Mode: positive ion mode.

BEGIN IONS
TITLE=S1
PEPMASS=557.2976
116.0690 4
170.1178 6 C9H16NO2+
184.0717 4 C7H10N3O3+
215.1396 4
229.1562 5
244.1310 4
263.1392 31
264.1377 8 C18H18NO+
295.1636 45 C15H23N2O4+
296.1665 14
360.1929 100
361.1942 17
392.2164 5 C20H30N3O5+ (C9H11NO2 lost)
555.2670 5
END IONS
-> Likely formula C29H40N4O7 ([M+H]+, ion C29H41N4O7+). Confidence 0.78. RT = 3.4 min

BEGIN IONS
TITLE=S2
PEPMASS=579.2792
184.1576 8
223.1547 10 C11H19N4O+
235.1073 16 C12H15N2O3+
245.1146 11 C13H18NaO3+
251.1484 13
257.2090 9
261.1579 9 C15H21N2O2+
326.2018 18 C25H26+•
335.1603 33 C20H24NaO3+
382.1688 9
432.2093 26 C20H31N3NaO6+ (C9H9NO lost)
441.2184 12
576.3467 25
579.2785 100 precursor
END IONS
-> Likely formula C29H40N4O7 ([M+Na]+, ion C29H40N4NaO7+). Another ion of the same compound would help confirm this. Confidence 0.72. RT = 3.4 min

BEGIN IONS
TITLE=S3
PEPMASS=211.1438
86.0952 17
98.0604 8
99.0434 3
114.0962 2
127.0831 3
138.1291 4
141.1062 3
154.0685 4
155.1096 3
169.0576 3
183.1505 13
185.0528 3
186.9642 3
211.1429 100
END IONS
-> Composition C11H19N2O2+; not identified further. RT = 3.4 min

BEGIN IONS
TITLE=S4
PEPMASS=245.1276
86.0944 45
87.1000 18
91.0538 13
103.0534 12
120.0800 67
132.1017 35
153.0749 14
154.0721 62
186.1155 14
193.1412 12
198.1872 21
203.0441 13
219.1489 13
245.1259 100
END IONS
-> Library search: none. No formula scored well. Fragments with one fitting formula: 103.0534 C8H7+, 91.0538 C7H7+. Often a marker: 91.0538 (benzyl or tropylium); isomers are possible. RT = 3.4 min

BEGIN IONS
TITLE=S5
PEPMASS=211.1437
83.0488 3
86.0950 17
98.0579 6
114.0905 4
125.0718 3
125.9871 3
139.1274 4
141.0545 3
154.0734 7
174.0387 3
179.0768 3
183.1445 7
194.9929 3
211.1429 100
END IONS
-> Composition C11H19N2O2+; not identified further. RT = 3.4 min

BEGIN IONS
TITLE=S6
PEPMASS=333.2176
81.0366 4
105.0689 15 C8H9+
117.0598 4
119.0743 11
174.1277 5 C12H16N+ (C7H13NO3 lost)
188.1418 23 C13H18N+ (C6H11NO3 lost)
197.0681 4
220.1322 5 C13H18NO2+ (C6H11NO lost)
234.1487 100 C14H20NO2+ (C5H9NO lost)
235.1544 14
244.1206 4
282.0453 5
289.1760 4
309.6618 4
END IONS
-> Likely formula C19H28N2O3 ([M+H]+, ion C19H29N2O3+). A better scan would help confirm this. Confidence 0.74. RT = 3.4 min

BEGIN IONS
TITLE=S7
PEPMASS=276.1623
97.0806 12
104.0494 10 C7H6N+ (C6H20O3S lost)
105.0717 9
120.0704 9
127.1116 36 C8H15O+ (C5H11NO2S lost)
133.0310 11 C5H9O2S+ (C8H17NO lost)
150.0573 100 C5H12NO2S+ (C8H14O lost)
221.1500 9
228.1566 10
229.1353 10
245.1165 12
258.1611 14
259.1957 11
274.2748 10
END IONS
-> [M+H]+ of C13H25NO3S; a weak lead is Met-C8:0, CCCCCCCC(=O)NC(CCSC)C(=O)O or something close to it. Confidence 0.58. RT = 3.5 min.
Chance of each structure for C13H25NO3S [M+H]+: Met-C8:0, CCCCCCCC(=O)NC(CCSC)C(=O)O: 0.43; none of these: 0.57

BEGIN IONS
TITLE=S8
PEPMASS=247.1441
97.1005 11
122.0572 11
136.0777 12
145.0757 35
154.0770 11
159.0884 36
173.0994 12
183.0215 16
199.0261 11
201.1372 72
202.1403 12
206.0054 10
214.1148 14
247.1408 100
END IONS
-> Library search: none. No formula scored well. Mass differences fit CH2O2 to 201.1372. Fragments with one fitting formula: 145.0757 C9H9N2+, 97.1005 C7H13+. RT = 3.5 min

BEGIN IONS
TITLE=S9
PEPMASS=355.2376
98.0602 57 C5H8NO+
112.0744 17 C6H10NO+
124.0750 100 C7H10NO+
129.0681 24
141.0702 8 C11H9+
143.0851 10 C11H11+
157.1030 16
159.1160 85 C12H15+ (C10H16N2O2 lost)
160.1168 13
185.1314 77 C14H17+ (C8H14N2O2 lost)
186.1386 10
209.1252 35
270.1859 41
355.2394 29
END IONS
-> Likely formula C22H30N2O2 ([M+H]+, ion C22H31N2O2+). A better scan would help confirm this. Confidence 0.74. RT = 3.5 min

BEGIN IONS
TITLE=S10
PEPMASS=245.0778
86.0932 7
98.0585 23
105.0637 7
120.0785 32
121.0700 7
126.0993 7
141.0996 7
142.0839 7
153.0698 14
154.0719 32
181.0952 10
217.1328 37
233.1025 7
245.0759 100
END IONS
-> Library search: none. No formula scored well. RT = 3.5 min

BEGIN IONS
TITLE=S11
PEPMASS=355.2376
98.0593 49 C5H8NO+
112.0754 9 C6H10NO+
124.0748 100 C7H10NO+
125.0766 12
129.0676 18
131.0870 12
138.0919 11
156.0911 14
159.1171 78 C12H15+ (C10H16N2O2 lost)
160.1198 10
185.1321 74 C14H17+ (C8H14N2O2 lost)
209.1284 37 C11H17N2O2+ (C11H14 lost)
270.1860 47
355.2380 33 precursor
END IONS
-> Likely formula C22H30N2O2 ([M+H]+, ion C22H31N2O2+). A better scan would help confirm this. Confidence 0.74. RT = 3.5 min

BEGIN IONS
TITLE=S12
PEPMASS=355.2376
86.0587 9 C4H8NO+
98.0599 54 C5H8NO+
98.0965 10 C6H12N+
112.0739 14
124.0746 100 C7H10NO+
125.0800 10
129.0685 8 C10H9+
156.0876 11
157.0999 11 C12H13+ (C10H18N2O2 lost)
159.1159 74 C12H15+ (C10H16N2O2 lost)
185.1313 81 C14H17+ (C8H14N2O2 lost)
209.1262 38
270.1857 33
355.2376 32 precursor
END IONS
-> Ion formula probably C22H31N2O2+. Confidence 0.77. RT = 3.6 min

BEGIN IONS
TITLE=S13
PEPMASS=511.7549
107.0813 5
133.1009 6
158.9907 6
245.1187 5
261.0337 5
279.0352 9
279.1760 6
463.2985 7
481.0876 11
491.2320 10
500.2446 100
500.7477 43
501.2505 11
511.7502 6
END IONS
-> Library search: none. No formula scored well. Fragments with one fitting formula: 133.1009 C10H13+, 107.0813 C3H11N2O2+. RT = 3.6 min

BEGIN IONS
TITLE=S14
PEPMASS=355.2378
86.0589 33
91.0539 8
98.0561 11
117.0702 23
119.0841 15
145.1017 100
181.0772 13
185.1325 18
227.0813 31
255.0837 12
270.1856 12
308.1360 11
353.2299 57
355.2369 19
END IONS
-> Ion formula probably C22H31N2O2+. A better scan would help confirm this. RT = 3.6 min

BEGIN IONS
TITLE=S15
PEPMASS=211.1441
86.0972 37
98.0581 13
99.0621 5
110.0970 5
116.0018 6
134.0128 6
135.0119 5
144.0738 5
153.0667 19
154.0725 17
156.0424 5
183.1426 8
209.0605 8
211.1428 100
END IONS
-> Composition C11H19N2O2+; not identified further. A better scan would help confirm this. RT = 3.6 min

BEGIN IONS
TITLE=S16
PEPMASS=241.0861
107.0869 2
145.0672 1
151.0531 2
152.0590 21
153.0527 1
153.0707 10
154.0752 5
169.0650 2
179.0605 1
182.0643 1
209.0593 100 C14H9O2+ (CH4O lost)
210.0614 11
210.2143 1
211.0665 2
END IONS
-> Likely formula C15H12O3 ([M+H]+, ion C15H13O3+). A better scan would help confirm this. Confidence 0.92. RT = 3.6 min.
Chance of each structure for C15H12O3 [M+H]+: Methyl 2-benzoylbenzoate, COC(=O)c1ccccc1C(=O)c1ccccc1: 0.35; none of these: 0.65

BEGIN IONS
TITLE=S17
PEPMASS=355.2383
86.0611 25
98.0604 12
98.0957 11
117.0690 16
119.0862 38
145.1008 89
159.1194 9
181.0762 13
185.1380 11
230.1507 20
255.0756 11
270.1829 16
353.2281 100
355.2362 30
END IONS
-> Ion formula probably C22H31N2O2+. A better scan would help confirm this. RT = 3.6 min

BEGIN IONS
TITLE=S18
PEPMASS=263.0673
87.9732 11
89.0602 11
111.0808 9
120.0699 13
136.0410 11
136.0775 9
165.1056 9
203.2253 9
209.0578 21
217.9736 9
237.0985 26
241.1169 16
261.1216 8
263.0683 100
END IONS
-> Ion formula probably C15H12NaO3+. Another ion of the same compound would help confirm this. RT = 3.6 min

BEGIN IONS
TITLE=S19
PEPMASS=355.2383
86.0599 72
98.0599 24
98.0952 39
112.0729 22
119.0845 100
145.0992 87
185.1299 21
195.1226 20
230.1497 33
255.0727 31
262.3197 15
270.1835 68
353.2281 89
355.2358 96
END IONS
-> Ion formula probably C22H31N2O2+. A better scan would help confirm this. RT = 3.6 min

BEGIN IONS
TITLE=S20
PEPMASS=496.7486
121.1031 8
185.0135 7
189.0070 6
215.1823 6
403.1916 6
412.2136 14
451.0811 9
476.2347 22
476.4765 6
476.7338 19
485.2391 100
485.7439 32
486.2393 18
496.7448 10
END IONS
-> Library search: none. No formula scored well. RT = 3.6 min

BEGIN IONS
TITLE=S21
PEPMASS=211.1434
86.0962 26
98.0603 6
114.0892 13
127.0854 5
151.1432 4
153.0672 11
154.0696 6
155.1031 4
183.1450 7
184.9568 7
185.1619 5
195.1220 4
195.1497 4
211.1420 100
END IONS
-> [M+H]+ of C11H18N2O2; a weak lead is Cyclo(proline-leucine), CC(C)CC1NC(=O)C2CCCN2C1=O or something close to it. RT = 3.6 min

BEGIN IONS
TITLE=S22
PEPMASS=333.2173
86.0969 9 C5H12N+
119.0704 4
174.1275 22 C12H16N+ (C7H13NO3 lost)
175.1314 5
187.0799 3
188.1444 2
220.1333 100 C13H18NO2+ (C6H11NO lost)
221.1360 10
222.1375 2
234.1493 7
287.1142 4
331.1793 3
331.2185 2
333.2168 12 precursor
END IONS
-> Likely formula C19H28N2O3 ([M+H]+, ion C19H29N2O3+). A better scan would help confirm this. Confidence 0.74. RT = 3.7 min

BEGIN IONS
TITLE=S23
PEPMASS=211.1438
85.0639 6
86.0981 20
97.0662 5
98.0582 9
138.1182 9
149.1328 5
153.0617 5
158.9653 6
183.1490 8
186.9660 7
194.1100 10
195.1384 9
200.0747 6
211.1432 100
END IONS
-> Likely formula C11H18N2O2 ([M+H]+, ion C11H19N2O2+). RT = 3.7 min

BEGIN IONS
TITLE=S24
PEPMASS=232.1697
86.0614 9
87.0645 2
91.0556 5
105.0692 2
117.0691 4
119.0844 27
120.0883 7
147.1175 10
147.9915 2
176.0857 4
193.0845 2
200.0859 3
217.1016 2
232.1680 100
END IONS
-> Ion formula probably C15H22NO+. RT = 3.7 min

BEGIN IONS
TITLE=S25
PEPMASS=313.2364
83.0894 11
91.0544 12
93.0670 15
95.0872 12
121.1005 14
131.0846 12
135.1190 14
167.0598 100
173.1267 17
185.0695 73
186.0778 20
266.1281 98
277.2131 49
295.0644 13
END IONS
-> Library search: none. No formula scored well. Fragments with one fitting formula: 121.1005 C9H13+, 91.0544 C7H7+. RT = 3.7 min

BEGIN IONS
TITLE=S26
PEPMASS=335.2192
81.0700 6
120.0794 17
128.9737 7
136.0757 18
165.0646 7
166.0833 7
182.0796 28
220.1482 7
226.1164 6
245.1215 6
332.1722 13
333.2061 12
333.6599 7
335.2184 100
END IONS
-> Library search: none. No formula scored well. Fragments with one fitting formula: 81.0700 C6H9+. RT = 3.7 min

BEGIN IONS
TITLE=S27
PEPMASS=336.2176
85.0996 6
119.0498 15
120.0804 4
123.0431 18 C7H7O2+
136.0748 72 C8H10NO+ tyrosine immonium
137.0780 13
147.0437 13 C9H7O2+ (C10H23NO2 lost)
155.1450 13
165.0542 34 C9H9O3+ (*C(Cc1ccc(O)cc1)C(=O)O)
182.0806 100 C9H12NO3+ (*NC(Cc1ccc(O)cc1)C(=O)O)
183.0848 13
236.1178 4
290.2001 4
332.1723 6
END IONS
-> [M+H]+ of C19H29NO4, probably C10:0 N-Acyl Tyrosine, CCCCCCCCCC(=O)NC(Cc1ccc(O)cc1)C(=O)O. Confidence 0.75. RT = 3.7 min.
Chance of each structure for C19H29NO4 [M+H]+: C10:0 N-Acyl Tyrosine, CCCCCCCCCC(=O)NC(Cc1ccc(O)cc1)C(=O)O: 0.75; none of these: 0.25

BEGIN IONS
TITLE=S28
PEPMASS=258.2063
86.0956 87 C5H12N+ (C9H16O3 lost)
109.1020 6
127.1108 31 C8H15O+ (C6H13NO2 lost)
132.1011 100 C6H14NO2+ (C8H14O lost)
133.1062 9
135.0734 5
139.0017 6
155.1374 5
159.0114 5
199.1307 7
212.1910 9
221.1933 8
237.1095 8
247.1176 6
END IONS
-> Likely formula C14H27NO3 ([M+H]+, ion C14H28NO3+). A better scan would help confirm this. Confidence 0.91. RT = 3.8 min.
Chance of each structure for C14H27NO3 [M+H]+: Leu-C8:0, CCCCCCCC(=O)NC(CC(C)C)C(=O)O: 0.19; 2-(3,5-dimethylhexanoylamino)hexanoic acid, CCCCC(NC(=O)CC(C)CC(C)C)C(=O)O: 0.03; none of these: 0.78

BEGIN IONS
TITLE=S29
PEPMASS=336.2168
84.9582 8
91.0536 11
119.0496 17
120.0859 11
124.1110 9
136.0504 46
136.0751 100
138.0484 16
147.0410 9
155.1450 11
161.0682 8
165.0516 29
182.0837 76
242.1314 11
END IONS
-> Composition C19H30NO4+; not identified further. A better scan would help confirm this. Much of the strong signal is not assigned to this ion. RT = 3.8 min

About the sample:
Study organism: Homo sapiens
Mass spectrometer: maXis
Run details: setting: anaerobic; medium: tryptic soy broth; method: C18 reverse phase, positive ESI, maXis Impact HD; strain: Peptostreptococcaceae sp. AS15; material: culture supernatant; extract: SPE, 100% methanol elution
Data set: HMP cultures full set
Repository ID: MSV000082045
